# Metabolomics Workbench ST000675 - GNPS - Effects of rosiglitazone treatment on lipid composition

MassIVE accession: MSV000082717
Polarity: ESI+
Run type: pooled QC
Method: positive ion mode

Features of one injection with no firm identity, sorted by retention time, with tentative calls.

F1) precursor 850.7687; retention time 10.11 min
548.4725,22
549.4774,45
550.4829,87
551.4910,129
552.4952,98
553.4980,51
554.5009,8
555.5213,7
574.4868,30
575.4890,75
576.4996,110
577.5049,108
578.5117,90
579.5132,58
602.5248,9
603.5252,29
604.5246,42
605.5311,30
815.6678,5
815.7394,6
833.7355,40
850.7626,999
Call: Formula: undetermined. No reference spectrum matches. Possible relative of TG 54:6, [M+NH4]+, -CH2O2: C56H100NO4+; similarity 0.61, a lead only.

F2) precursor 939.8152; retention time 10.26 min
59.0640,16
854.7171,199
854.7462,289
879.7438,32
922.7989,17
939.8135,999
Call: Tentative composition C59H107N2O6+. Another ion of the same compound would help confirm this.
Assigned peaks: m/z 879.7438 C57H99O6+ (loss of C2H8N2); m/z 939.8135 precursor

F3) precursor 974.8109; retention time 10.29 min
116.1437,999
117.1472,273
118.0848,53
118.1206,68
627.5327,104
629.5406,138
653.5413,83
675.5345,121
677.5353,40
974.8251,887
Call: Tentative composition C63H108NO6+.
Assigned peaks: m/z 627.5327 C41H71O4+; m/z 675.5345 C45H71O4+; m/z 974.8251 precursor

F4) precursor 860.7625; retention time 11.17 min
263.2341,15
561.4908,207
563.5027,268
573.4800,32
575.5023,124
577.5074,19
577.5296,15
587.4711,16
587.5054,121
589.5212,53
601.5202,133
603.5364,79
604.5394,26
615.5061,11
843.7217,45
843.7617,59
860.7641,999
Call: Tentative composition C54H102NO6+. This scan alone may not settle the call.
Assigned peaks: m/z 561.4908 C36H65O4+; m/z 563.5027 C36H67O4+; m/z 575.5023 C37H67O4+; m/z 587.5054 C38H67O4+; m/z 589.5212 C38H69O4+; m/z 601.5202 C39H69O4+; m/z 603.5364 C39H71O4+; m/z 860.7641 precursor

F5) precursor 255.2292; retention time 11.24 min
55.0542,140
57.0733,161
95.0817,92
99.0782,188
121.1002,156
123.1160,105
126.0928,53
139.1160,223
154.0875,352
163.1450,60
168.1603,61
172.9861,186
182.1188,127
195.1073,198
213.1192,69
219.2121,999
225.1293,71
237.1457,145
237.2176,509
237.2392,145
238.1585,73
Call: Low-mass fragments fit 55.0542 C4H7+. Formula: undetermined. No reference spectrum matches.

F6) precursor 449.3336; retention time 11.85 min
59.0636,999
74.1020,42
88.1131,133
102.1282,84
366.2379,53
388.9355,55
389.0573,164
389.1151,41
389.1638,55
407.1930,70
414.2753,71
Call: Low-mass fragments fit 102.1282 C6H16N+, 88.1131 C5H14N+. Formula: undetermined. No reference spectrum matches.

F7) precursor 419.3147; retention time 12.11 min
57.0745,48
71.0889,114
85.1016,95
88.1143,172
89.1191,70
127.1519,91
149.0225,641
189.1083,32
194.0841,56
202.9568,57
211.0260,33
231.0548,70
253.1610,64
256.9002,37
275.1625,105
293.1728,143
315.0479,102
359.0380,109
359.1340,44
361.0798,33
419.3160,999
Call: Ion C26H43O4+, likely [M+H]+ of C26H42O4; structure open. Class: Benzene and substituted derivatives.
Assigned peaks: m/z 85.1016 C6H13+; m/z 149.0225 C8H5O3+; m/z 275.1625 C17H23O3+; m/z 293.1728 C17H25O4+; m/z 419.3160 precursor

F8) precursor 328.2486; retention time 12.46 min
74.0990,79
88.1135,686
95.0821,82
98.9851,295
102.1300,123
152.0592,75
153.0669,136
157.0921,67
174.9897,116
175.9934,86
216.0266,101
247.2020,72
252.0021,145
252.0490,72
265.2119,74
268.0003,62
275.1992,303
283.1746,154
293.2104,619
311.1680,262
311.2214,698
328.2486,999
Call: Tentative composition C18H34NO4+.
Assigned peaks: m/z 275.1992 C18H27O2+ (loss of 2 H2O + NH3); m/z 293.2104 C18H29O3+ (loss of H2O + NH3); m/z 311.2214 C18H31O4+ (loss of NH3); m/z 328.2486 precursor
